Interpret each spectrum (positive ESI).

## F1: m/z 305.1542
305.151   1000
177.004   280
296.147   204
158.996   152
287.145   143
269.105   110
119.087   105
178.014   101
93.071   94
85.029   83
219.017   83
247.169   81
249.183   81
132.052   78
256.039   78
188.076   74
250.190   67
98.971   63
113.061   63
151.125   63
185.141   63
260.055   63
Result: Neutral losses: H2O to 287.145. Small ions: 93.071 C7H9+, 85.029 C4H5O2+. Formula: undetermined. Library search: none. RT 4.1 min.

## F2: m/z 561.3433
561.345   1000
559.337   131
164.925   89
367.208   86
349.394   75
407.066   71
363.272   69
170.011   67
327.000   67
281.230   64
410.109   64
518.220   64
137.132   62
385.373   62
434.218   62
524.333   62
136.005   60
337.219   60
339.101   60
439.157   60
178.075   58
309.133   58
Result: Tentative composition C30H50NaO8+. Another ion of the same compound would help confirm this. RT 4.9 min.

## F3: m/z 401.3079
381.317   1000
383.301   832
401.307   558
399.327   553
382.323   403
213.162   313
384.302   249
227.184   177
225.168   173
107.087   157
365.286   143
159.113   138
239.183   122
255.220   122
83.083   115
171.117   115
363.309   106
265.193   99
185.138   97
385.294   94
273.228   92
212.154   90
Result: Tentative composition C26H41O3+. This scan alone may not settle the call. Much of the strong signal is not assigned to this ion. RT 4.7 min.

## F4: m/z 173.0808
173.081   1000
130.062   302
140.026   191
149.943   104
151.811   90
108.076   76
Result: Tentative composition C8H13O4+. RT 9.5 min.

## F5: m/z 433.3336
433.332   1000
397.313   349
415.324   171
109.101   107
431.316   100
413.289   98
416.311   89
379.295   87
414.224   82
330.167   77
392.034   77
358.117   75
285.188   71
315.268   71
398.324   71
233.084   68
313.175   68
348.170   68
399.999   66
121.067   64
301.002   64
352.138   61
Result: Neutral losses: H2O to 415.324, 2 H2O to 397.313. Small ions: 109.101 C8H13+. Formula: undetermined. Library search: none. RT 4.9 min.

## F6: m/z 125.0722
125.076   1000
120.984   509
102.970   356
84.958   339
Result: Tentative composition C6H9N2O+. This scan alone may not settle the call. RT 5.6 min.

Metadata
Species: Homo sapiens
Instrument: impact
Run details: clinical group: healthy; extract: ethanol-water (9:1); method: C18 reverse phase, ESI positive, Maxis Impact HD; time: day 6; material: feces
Study: Malawi Legume Study
MassIVE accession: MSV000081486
